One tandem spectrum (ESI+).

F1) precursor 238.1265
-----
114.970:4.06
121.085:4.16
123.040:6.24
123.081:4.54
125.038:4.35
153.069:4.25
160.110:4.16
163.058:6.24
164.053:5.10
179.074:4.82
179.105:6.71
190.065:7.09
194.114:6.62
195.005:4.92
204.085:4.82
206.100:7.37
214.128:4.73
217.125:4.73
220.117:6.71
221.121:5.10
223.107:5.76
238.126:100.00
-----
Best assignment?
Tentative composition C13H20NOS+. Retention time: 207 s.

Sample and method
Source: Eggerthella lenta
Acquired on: maXis
Preparation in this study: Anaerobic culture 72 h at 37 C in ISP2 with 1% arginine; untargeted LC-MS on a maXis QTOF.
Time: 72 h
Medium: ISP2 with 1% arginine
Method: maXis
Strain: AN51LG
Setting: anaerobic, 37 C
Dataset: UCSF E lenta cultures of 30 isolates
